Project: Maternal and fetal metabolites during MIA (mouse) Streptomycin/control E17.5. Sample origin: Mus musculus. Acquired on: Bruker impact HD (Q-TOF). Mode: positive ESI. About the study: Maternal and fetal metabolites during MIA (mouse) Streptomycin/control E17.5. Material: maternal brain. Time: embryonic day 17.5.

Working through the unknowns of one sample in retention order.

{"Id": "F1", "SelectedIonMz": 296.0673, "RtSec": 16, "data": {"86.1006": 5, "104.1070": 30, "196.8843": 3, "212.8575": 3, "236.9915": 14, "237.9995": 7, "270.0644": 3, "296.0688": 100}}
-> Best ion formula, uncertain: C8H20KNO6P+. Another ion of the same compound would help confirm this.

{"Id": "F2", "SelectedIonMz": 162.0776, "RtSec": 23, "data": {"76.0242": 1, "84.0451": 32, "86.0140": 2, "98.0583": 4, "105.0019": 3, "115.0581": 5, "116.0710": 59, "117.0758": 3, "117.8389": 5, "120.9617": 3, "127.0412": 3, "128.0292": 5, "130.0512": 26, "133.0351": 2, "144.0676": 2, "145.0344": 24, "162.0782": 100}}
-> Ion C6H12NO4+, likely [M+H]+ of C6H11NO4; structure open. Class: Carboxylic acids and derivatives. This scan alone may not settle the call. Confidence 0.87.
Peak formulas, by exact mass: 162.0782 = precursor; 130.0512 = C5H8NO3+; 116.0710 = C5H10NO2+; 84.0451 = C4H6NO+
Candidates for C6H11NO4 [M+H]+, with the chance of each: Glutamic acid gamma methyl ester, COC(=O)CCC(N)C(=O)O 0.26; none of these 0.74

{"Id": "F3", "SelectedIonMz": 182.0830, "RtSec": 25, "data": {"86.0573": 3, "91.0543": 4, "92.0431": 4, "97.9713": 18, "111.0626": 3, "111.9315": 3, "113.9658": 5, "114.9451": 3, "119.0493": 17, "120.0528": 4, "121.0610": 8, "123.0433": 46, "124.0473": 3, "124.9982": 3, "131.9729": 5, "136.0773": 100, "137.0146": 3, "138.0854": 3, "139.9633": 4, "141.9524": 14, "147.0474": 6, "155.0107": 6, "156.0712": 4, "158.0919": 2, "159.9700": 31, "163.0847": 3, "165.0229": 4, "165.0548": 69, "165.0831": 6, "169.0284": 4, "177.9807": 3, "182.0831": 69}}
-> [M+H]+ of C9H11NO3, probably Tyrosine, NC(Cc1ccc(O)cc1)C(=O)O. This scan alone may not settle the call. Confidence 0.80.
Peak formulas, by exact mass: 182.0831 = precursor; 165.0548 = C9H9O3+; 136.0773 = C8H10NO+ tyrosine immonium; 119.0493 = C8H7O+; 91.0543 = C7H7+ benzyl/tropylium
Candidates for C9H11NO3 [M+H]+, with the chance of each: Tyrosine, NC(Cc1ccc(O)cc1)C(=O)O 0.80; none of these 0.20

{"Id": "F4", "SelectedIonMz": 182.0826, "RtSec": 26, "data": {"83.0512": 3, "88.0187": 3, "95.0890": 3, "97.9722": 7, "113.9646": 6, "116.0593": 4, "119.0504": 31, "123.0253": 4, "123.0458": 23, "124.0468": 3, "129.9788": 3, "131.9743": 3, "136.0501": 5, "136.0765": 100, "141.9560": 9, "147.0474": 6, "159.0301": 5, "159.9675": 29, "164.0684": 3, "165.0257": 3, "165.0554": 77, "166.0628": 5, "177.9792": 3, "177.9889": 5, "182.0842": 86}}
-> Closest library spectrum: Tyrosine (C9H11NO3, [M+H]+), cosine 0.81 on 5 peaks; too weak to name it. Formula candidates: C9H12NO3+ 0.91. Top candidate: [M+H]+ of C9H11NO3. Under C9H12NO3+: peaks explained: 165.0554 C9H9O3+, 136.0765 C8H10NO+, 123.0458 C7H7O2+, 119.0504 C8H7O+. Losses from the precursor: NH3 to 165.0554, CH2O2 to 136.0765.

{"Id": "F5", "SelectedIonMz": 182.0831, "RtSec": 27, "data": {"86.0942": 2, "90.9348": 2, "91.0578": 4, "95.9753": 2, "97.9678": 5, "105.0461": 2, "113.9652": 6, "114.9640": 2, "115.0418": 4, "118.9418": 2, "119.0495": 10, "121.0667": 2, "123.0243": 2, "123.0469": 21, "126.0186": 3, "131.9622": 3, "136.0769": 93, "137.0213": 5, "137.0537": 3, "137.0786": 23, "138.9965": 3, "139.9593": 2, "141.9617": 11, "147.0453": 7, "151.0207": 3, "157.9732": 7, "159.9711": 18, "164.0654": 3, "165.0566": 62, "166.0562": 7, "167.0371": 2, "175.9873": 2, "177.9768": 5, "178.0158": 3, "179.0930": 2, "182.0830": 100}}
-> Losses from the precursor: NH3 to 165.0566, CH2O2 to 136.0769. Small ions: 136.0769 C8H10NO+. Possible markers: 136.0769 (tyrosine immonium).

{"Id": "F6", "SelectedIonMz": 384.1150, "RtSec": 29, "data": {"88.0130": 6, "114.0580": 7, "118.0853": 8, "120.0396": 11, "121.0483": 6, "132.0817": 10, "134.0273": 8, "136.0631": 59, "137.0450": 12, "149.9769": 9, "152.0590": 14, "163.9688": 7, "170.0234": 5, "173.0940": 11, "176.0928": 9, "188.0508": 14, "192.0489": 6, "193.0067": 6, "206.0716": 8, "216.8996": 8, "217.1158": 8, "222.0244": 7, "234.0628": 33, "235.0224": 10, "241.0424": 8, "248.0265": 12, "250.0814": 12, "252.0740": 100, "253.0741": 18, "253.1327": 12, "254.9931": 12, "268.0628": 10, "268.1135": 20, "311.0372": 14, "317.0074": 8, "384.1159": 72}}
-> [M+H]+ of C14H17N5O8; best candidate, uncertain: S-N6-succinyladenosine, O=C(O)CC(Nc1ncnc2c1ncn2C1OC(CO)C(O)C1O)C(=O)O. Class: Purine nucleosides. Confidence 0.55.
Peak formulas, by exact mass: 384.1159 = precursor; 253.0741 = C13H9N4O2+; 252.0740 = C9H10N5O4+; 248.0265 = C5H6N5O7+; 241.0424 = C4H9N4O8+; 235.0224 = C6H7N2O8+; 206.0716 = C13H8N3+; 176.0928 = C7H14NO4+; 173.0940 = C7H13N2O3+; 152.0590 = C7H8N2O2+•; 137.0450 = C4H9O5+; 136.0631 = C5H6N5+; 132.0817 = C9H10N+
Candidates for C14H17N5O8 [M+H]+, with the chance of each: S-N6-succinyladenosine, O=C(O)CC(Nc1ncnc2c1ncn2C1OC(CO)C(O)C1O)C(=O)O 0.55; O=C(O)CC(O)C(=O)Nc1ncnc2c1ncn2C1OC(CO)C(O)C1O (in silico) 0.04; none of these 0.41

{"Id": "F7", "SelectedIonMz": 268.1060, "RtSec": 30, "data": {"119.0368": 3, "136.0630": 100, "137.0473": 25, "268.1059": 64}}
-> [M+H]+ of C10H13N5O4, probably Adenosine, Nc1ncnc2c1ncn2C1OC(CO)C(O)C1O. Class: Purine nucleosides. Confidence 0.84.
Peak formulas, by exact mass: 268.1059 = precursor; 137.0473 = C5H5N4O+; 136.0630 = C5H6N5+ protonated adenine
Candidates for C10H13N5O4 [M+H]+, with the chance of each: Adenosine, Nc1ncnc2c1ncn2C1OC(CO)C(O)C1O 0.84; none of these 0.16

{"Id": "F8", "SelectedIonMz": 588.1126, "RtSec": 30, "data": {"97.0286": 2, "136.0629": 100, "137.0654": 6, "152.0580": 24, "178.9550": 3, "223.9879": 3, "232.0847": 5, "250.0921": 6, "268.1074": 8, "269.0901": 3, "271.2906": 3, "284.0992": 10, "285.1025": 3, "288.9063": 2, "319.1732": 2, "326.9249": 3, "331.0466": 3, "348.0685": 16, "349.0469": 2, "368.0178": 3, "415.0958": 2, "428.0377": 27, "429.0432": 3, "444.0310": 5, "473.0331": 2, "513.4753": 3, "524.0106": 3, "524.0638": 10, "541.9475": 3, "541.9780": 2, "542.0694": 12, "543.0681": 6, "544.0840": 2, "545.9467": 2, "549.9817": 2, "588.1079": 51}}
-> Losses from the precursor: C2H6O to 542.0694.

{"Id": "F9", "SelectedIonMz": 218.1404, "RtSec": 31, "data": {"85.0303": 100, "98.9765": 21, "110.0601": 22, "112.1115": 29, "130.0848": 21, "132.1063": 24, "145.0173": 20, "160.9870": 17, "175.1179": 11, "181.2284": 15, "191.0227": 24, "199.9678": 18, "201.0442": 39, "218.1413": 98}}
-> Best ion formula, uncertain: C10H20NO4+.

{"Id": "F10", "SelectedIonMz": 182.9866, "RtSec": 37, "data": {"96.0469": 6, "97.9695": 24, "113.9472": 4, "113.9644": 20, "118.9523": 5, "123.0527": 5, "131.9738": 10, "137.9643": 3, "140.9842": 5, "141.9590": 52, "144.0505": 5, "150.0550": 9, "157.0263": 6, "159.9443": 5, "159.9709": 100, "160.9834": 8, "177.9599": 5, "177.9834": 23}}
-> Likely inorganic or metal-containing ion. Confidence 0.80.

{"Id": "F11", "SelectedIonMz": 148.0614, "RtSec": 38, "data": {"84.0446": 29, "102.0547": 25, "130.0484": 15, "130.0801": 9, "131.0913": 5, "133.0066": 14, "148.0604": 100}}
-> [M+H]+ of C5H9NO4; best candidate, uncertain: glutamic acid, NC(CCC(=O)O)C(=O)O. This scan alone may not settle the call. Confidence 0.68.
Peak formulas, by exact mass: 148.0604 = precursor; 102.0547 = C4H8NO2+; 84.0446 = C4H6NO+
Candidates for C5H9NO4 [M+H]+, with the chance of each: glutamic acid, NC(CCC(=O)O)C(=O)O 0.68; none of these 0.32

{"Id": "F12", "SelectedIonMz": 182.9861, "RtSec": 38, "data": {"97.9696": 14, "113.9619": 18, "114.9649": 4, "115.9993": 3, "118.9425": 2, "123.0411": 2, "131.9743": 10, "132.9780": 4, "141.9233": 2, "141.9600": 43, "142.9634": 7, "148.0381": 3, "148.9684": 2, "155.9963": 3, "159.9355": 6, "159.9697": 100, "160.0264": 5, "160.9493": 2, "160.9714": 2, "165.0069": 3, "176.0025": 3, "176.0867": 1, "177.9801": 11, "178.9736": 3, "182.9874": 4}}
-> Likely inorganic or metal-containing ion. Confidence 0.80.

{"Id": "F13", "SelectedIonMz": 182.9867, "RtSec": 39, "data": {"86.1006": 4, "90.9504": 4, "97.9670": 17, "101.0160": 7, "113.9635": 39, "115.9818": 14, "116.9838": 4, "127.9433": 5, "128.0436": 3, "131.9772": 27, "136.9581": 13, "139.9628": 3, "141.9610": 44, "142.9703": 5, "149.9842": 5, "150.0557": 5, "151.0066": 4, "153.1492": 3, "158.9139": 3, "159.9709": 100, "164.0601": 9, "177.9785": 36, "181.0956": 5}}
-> Likely inorganic or metal-containing ion. Confidence 0.80.

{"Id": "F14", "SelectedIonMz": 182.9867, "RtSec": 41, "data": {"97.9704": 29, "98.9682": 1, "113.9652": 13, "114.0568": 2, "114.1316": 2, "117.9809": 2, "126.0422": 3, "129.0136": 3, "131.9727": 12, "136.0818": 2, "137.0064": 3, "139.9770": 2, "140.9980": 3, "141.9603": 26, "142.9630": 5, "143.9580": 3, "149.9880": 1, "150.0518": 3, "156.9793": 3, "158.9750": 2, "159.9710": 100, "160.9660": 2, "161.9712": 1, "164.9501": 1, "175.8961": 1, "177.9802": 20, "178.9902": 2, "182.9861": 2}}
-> Likely inorganic or metal-containing ion. Confidence 0.80.

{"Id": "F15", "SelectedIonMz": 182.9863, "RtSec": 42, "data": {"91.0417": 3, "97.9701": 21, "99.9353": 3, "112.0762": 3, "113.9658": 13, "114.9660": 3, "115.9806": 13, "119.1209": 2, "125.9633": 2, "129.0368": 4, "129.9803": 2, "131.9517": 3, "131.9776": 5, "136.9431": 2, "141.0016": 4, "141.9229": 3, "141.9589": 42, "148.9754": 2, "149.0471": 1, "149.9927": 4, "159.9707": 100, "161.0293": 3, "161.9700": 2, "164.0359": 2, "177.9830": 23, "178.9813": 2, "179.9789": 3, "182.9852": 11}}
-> Likely inorganic or metal-containing ion. Confidence 0.80.
